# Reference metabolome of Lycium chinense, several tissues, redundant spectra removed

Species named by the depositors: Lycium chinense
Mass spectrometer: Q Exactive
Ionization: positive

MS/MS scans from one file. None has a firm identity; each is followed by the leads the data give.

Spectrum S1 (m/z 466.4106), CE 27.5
57.071 40 C4H9+
59.050 100 C3H7O+
71.086 36 C5H11+
73.066 7 C4H9O+
85.102 22 C6H13+
89.060 46
103.076 81 C5H11O2+
133.086 17
147.102 35 C7H15O3+
253.165 20 C11H25O6+
Interpretation: [M+NH4]+ of C25H52O6; a weak lead is CCCCCCCCCCCCCCOCCOCCOCCOCCOCCOC or something close to it. Likely class: Organooxygen compounds.
Chance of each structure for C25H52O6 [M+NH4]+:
- CCCCCCCCCCCCCCOCCOCCOCCOCCOCCOC 0.65
- not listed 0.35

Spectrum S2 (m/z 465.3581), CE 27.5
55.055 40 C4H7+
57.071 16 C4H9+
67.055 100 C5H7+
69.071 39 C5H9+
81.071 16 C6H9+
83.086 38 C6H11+
97.102 28 C7H13+
109.102 75 C8H13+
173.118 30 C9H17O3+
465.358 78 C28H49O5+ (precursor)
Interpretation: Best ion formula, uncertain: C28H49O5+.

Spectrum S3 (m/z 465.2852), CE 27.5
79.055 34 C6H7+
81.071 100 C6H9+
85.029 43 C4H5O2+
93.071 40 C7H9+
95.086 35 C7H11+
105.070 45 C8H9+
107.086 33 C8H11+
133.102 31 C10H13+
135.117 40 C10H15+
303.232 40 C20H31O2+
Interpretation: Best ion formula, uncertain: C26H41O7+.

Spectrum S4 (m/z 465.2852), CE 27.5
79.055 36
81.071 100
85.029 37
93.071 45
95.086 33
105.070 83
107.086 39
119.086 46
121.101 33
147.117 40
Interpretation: Fragments with one fitting formula: 147.117 C11H15+, 121.101 C9H13+, 119.086 C9H11+, 107.086 C8H11+, 105.070 C8H9+, 95.086 C7H11+, 93.071 C7H9+, 85.029 C4H5O2+, 81.071 C6H9+, 79.055 C6H7+.

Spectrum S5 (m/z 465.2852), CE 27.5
79.055 33 C6H7+
81.071 79 C6H9+
85.029 41 C4H5O2+
93.071 49 C7H9+
95.086 34 C7H11+
105.070 76 C8H9+
107.086 100 C8H11+
119.086 46 C9H11+
125.096 56 C8H13O+
161.133 51 C12H17+
Interpretation: Best ion formula, uncertain: C26H41O7+.

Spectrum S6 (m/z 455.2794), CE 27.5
67.055 76 C5H7+
81.071 41 C6H9+
93.071 39 C7H9+
95.086 46 C7H11+
107.086 33 C8H11+
109.102 52 C8H13+
171.081 74 C12H11O+
221.097 100 C16H13O+
223.113 39 C16H15O+
263.143 49 C19H19O+
Interpretation: [M+H]+ of C28H38O5; probably withanolide B, CC1=C(C)C(=O)OC(C(C)C2CCC3C4C5OC5C5(O)CC=CC(=O)C5(C)C4CCC23C)C1 or a near isomer. Likely class: Steroids and steroid derivatives.
Chance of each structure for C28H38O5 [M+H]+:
- withanolide B, CC1=C(C)C(=O)OC(C(C)C2CCC3C4C5OC5C5(O)CC=CC(=O)C5(C)C4CCC23C)C1 0.34
- not listed 0.66

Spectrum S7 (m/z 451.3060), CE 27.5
81.071 100 C6H9+
85.029 60 C4H5O2+
93.071 68 C7H9+
95.086 76 C7H11+
107.086 69 C8H11+
109.101 56 C8H13+
119.086 56 C9H11+
121.102 67 C9H13+
159.117 54 C12H15+
271.243 65 C20H31+
Interpretation: Best ion formula, uncertain: C26H43O6+.

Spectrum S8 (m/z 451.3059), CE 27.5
81.071 76 C6H9+
93.071 44 C7H9+
95.086 55 C7H11+
109.102 45 C8H13+
121.101 44 C9H13+
130.006 60
138.011 44
177.009 53
194.001 100
283.923 58
Interpretation: Best ion formula, uncertain: C26H43O6+.

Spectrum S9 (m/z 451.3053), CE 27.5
81.071 100 C6H9+
85.029 69 C4H5O2+
93.071 59 C7H9+
95.086 71 C7H11+
105.070 50 C8H9+
109.102 55 C8H13+
119.086 60 C9H11+
121.102 80 C9H13+
147.117 46 C11H15+
271.242 60 C20H31+
Interpretation: Best ion formula, uncertain: C26H43O6+.

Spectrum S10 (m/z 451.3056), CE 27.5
81.071 100 C6H9+
85.029 75 C4H5O2+
93.071 53 C7H9+
95.086 59 C7H11+
105.070 57 C8H9+
107.086 57 C8H11+
109.102 55 C8H13+
119.086 57 C9H11+
121.101 68 C9H13+
271.242 56 C20H31+
Interpretation: Best ion formula, uncertain: C26H43O6+.

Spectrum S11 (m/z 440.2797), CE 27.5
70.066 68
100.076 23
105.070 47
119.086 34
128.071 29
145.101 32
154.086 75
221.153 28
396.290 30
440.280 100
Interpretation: Mass differences fit CO2 to 396.290. Fragments with one fitting formula: 154.086 C8H12NO2+, 145.101 C11H13+, 128.071 C6H10NO2+, 119.086 C9H11+, 105.070 C8H9+, 100.076 C5H10NO+.

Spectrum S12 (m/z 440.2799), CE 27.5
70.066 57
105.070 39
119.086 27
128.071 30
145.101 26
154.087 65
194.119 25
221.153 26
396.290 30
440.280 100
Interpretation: Mass differences fit CO2 to 396.290. Fragments with one fitting formula: 154.087 C8H12NO2+, 145.101 C11H13+, 128.071 C6H10NO2+, 119.086 C9H11+, 105.070 C8H9+.

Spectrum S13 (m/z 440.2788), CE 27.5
96.081 34 C6H10N+
105.070 36 C8H9+
119.086 56 C9H11+
147.081 34 C10H11O+
154.086 51 C8H12NO2+
165.091 64 C10H13O2+
221.154 100 C14H21O2+
299.201 68 C20H27O2+
360.217 34 C21H30NO4+
440.283 34 C27H38NO4+ (precursor)
Interpretation: Best ion formula, uncertain: C27H38NO4+.

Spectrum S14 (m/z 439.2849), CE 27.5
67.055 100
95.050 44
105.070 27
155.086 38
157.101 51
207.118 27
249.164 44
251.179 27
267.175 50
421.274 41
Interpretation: Fragments with one fitting formula: 157.101 C12H13+, 155.086 C12H11+, 105.070 C8H9+, 95.050 C6H7O+.

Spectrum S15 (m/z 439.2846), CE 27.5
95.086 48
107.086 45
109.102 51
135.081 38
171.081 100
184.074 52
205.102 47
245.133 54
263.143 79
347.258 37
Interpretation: Fragments with one fitting formula: 135.081 C9H11O+, 109.102 C8H13+, 107.086 C8H11+, 95.086 C7H11+.

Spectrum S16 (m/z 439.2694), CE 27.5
67.055 61 C5H7+
71.086 52 C5H11+
79.055 62 C6H7+
81.071 83 C6H9+
91.055 55 C7H7+
93.070 74 C7H9+
95.086 50 C7H11+
135.117 51 C10H15+
179.143 100 C12H19O+
277.217 69 C18H29O2+
Interpretation: Best ion formula, uncertain: C24H39O7+.

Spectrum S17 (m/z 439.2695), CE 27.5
67.055 47 C5H7+
71.086 39 C5H11+
79.055 55 C6H7+
81.071 59 C6H9+
91.055 39 C7H7+
93.070 60 C7H9+
95.086 44 C7H11+
135.117 39 C10H15+
179.143 100 C12H19O+
277.217 75 C18H29O2+
Interpretation: Likely formula C24H38O7 ([M+H]+, ion C24H39O7+).

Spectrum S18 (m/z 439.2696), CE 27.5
67.055 69 C5H7+
79.055 85 C6H7+
81.071 67 C6H9+
91.055 93 C7H7+
93.070 100 C7H9+
105.070 95 C8H9+
119.086 85 C9H11+
133.101 64 C10H13+
135.117 61 C10H15+
259.206 83 C18H27O+
Interpretation: Likely formula C24H38O7 ([M+H]+, ion C24H39O7+).

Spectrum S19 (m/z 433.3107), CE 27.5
55.055 34 C4H7+
59.050 56 C3H7O+
85.065 100 C5H9O+
91.055 45 C7H7+
93.071 43 C7H9+
105.070 47 C8H9+
107.086 32 C8H11+
119.086 67 C9H11+
121.102 34 C9H13+
145.101 39 C11H13+
Interpretation: Best ion formula, uncertain: C30H41O2+.
Chance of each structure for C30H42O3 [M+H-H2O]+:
- CC(C=CC=C(C)C=CC1=C(C)CC(O)CC1(C)C)=CC=CC=C(C)C=CC(=O)C(C)(C)O 0.06
- CC(C=CC=C(C)C=CC12OC1(C)CC(O)CC2(C)C)=CC=CC=C(C)C=CC=C(C)CO (in silico) 0.05
- not listed 0.89

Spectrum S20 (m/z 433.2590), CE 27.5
67.055 27 C5H7+
81.071 30 C6H9+
91.055 17 C7H7+
95.086 30 C7H11+
109.102 18 C8H13+
113.000 39
119.049 29 C8H7O+
147.044 100 C9H7O2+
165.055 22 C9H9O3+
169.026 36
Interpretation: Likely formula C25H36O6 ([M+H]+, ion C25H37O6+).

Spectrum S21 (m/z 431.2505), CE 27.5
69.071 8 C5H9+
70.066 4 C4H8N+
72.082 3
86.097 100 C5H12N+
112.040 12 C5H6NO2+
143.118 11 C7H15N2O+
169.061 5 C7H9N2O3+
254.149 4
272.161 12 C12H22N3O4+
300.155 4
Interpretation: Likely formula C19H34N4O7 ([M+H]+, ion C19H35N4O7+).

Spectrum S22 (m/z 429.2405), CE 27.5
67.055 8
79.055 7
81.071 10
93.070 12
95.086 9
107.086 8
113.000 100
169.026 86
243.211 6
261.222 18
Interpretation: Ranked ion formulas (unconfirmed): C22H38O6P+, score 0.61. Top candidate: [M+H]+ of C22H37O6P. If C22H38O6P+: fragments: 261.222 C18H29O+, 243.211 C18H27+, 169.026 C4H10O5P+, 113.000 CH6O4P+, 107.086 C8H11+, 95.086 C7H11+, 93.070 C7H9+, 81.071 C6H9+, 79.055 C6H7+, 67.055 C5H7+.

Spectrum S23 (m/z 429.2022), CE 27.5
133.029 24 C8H5O2+
147.044 32 C9H7O2+
149.060 22 C9H9O2+
150.068 36 C9H10O2+•
161.060 34 C10H9O2+
162.068 100 C10H10O2+•
177.055 23 C10H9O3+
323.091 47
341.102 91 C19H17O6+
429.203 52 C23H29N2O6+ (precursor)
Interpretation: Best ion formula, uncertain: C23H29N2O6+.

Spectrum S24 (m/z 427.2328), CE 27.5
55.055 22 C4H7+
69.034 22 C4H5O+
83.050 27 C5H7O+
85.029 54 C4H5O2+
95.050 37 C6H7O+
97.029 17 C5H5O2+
101.060 17 C5H9O2+
165.128 82 C11H17O+
247.169 46 C16H23O2+
265.180 100 C16H25O3+
Interpretation: Likely formula C22H34O8 ([M+H]+, ion C22H35O8+).

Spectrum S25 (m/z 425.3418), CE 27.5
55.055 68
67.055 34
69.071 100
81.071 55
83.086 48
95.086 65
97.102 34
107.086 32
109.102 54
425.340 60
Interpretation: Fragments with one fitting formula: 109.102 C8H13+, 107.086 C8H11+, 97.102 C7H13+, 95.086 C7H11+, 83.086 C6H11+, 81.071 C6H9+.

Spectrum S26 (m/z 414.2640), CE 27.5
70.066 50 C4H8N+
105.070 17 C8H9+
119.086 27 C9H11+
128.071 15 C6H10NO2+
143.086 12 C11H11+
145.101 21 C11H13+
168.102 33 C9H14NO2+
221.154 16 C14H21O2+
370.273 14
414.264 100 C25H36NO4+ (precursor)
Interpretation: Likely formula C25H35NO4 ([M+H]+, ion C25H36NO4+).

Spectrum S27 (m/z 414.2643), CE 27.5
70.066 45 C4H8N+
100.076 13 C5H10NO+
105.070 19 C8H9+
119.086 20 C9H11+
128.071 16 C6H10NO2+
145.101 17 C11H13+
157.101 14 C12H13+
168.102 36 C9H14NO2+
221.154 19 C14H21O2+
414.264 100 C25H36NO4+ (precursor)
Interpretation: Likely formula C25H35NO4 ([M+H]+, ion C25H36NO4+).

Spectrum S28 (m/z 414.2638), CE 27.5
70.066 45 C4H8N+
100.076 14 C5H10NO+
105.070 17 C8H9+
119.086 21 C9H11+
128.071 19 C6H10NO2+
145.101 20 C11H13+
157.102 13 C12H13+
168.102 43 C9H14NO2+
221.154 19 C14H21O2+
414.264 100 C25H36NO4+ (precursor)
Interpretation: Likely formula C25H35NO4 ([M+H]+, ion C25H36NO4+).

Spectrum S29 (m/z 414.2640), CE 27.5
70.066 50 C4H8N+
100.076 13 C5H10NO+
105.070 19 C8H9+
119.086 20 C9H11+
128.071 18 C6H10NO2+
145.101 18 C11H13+
157.102 15 C12H13+
168.102 35 C9H14NO2+
221.154 20 C14H21O2+
414.264 100 C25H36NO4+ (precursor)
Interpretation: Likely formula C25H35NO4 ([M+H]+, ion C25H36NO4+).

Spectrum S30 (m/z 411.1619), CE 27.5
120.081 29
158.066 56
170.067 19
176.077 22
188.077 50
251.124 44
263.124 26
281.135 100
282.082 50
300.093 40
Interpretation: Fragments with one fitting formula: 120.081 C8H10N+. Possible markers: 120.081 (phenylalanine immonium).

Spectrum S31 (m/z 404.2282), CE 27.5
70.066 38
72.082 48
84.081 25
85.029 24 C4H5O2+
86.097 39
99.045 36 C5H7O2+
137.096 45 C9H13O+
165.128 100 C11H17O+
207.138 46 C13H19O2+
211.144 36
Interpretation: Best ion formula, uncertain: C19H34NO8+.

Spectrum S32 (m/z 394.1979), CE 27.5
86.097 15 C5H12N+
91.055 11 C7H7+
120.081 100 C8H10N+
130.065 28 C9H8N+
144.081 8 C10H10N+
172.076 9 C11H10NO+
175.087 18 C10H11N2O+
190.087 9 C11H12NO2+
235.108 89 C12H15N2O3+
263.103 12 C13H15N2O4+
Interpretation: Likely formula C19H27N3O6 ([M+H]+, ion C19H28N3O6+). Likely class: Polypeptides.
Chance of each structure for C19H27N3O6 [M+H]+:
- Asp-Phe-Leu, CC(C)CC(NC(=O)C(Cc1ccccc1)NC(=O)C(N)CC(=O)O)C(=O)O 0.30
- Asp-Phe-Ile, CCC(C)C(NC(=O)C(Cc1ccccc1)NC(=O)C(N)CC(=O)O)C(=O)O 0.18
- not listed 0.52

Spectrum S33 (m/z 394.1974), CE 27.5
70.066 9 C4H8N+
72.082 48 C4H10N+
84.045 14 C4H6NO+
86.097 37 C5H12N+
102.055 8 C4H8NO2+
118.087 9 C5H12NO2+
120.081 100 C8H10N+
166.087 9 C9H12NO2+
201.123 11 C9H17N2O3+
233.165 19 C14H21N2O+
Interpretation: [M+H]+ of C19H27N3O6; probably Glu-Val-Phe, CC(C)C(NC(=O)C(N)CCC(=O)O)C(=O)NC(Cc1ccccc1)C(=O)O or a near isomer. Likely class: Polypeptides.
Chance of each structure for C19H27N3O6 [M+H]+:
- Glu-Phe-Val, CC(C)C(NC(=O)C(Cc1ccccc1)NC(=O)C(N)CCC(=O)O)C(=O)O 0.11
- Glu-Val-Phe, CC(C)C(NC(=O)C(N)CCC(=O)O)C(=O)NC(Cc1ccccc1)C(=O)O 0.05
- not listed 0.84

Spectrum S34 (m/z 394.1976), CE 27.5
72.082 57 C4H10N+
84.045 18 C4H6NO+
86.097 30 C5H12N+
102.055 9 C4H8NO2+
118.087 11 C5H12NO2+
120.081 100 C8H10N+
166.087 12 C9H12NO2+
201.124 14 C9H17N2O3+
231.113 9 C13H15N2O2+
233.165 15 C14H21N2O+
Interpretation: [M+H]+ of C19H27N3O6; probably Glu-Val-Phe, CC(C)C(NC(=O)C(N)CCC(=O)O)C(=O)NC(Cc1ccccc1)C(=O)O or a near isomer.
Chance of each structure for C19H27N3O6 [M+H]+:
- Glu-Phe-Val, CC(C)C(NC(=O)C(Cc1ccccc1)NC(=O)C(N)CCC(=O)O)C(=O)O 0.11
- Glu-Val-Phe, CC(C)C(NC(=O)C(N)CCC(=O)O)C(=O)NC(Cc1ccccc1)C(=O)O 0.05
- not listed 0.84
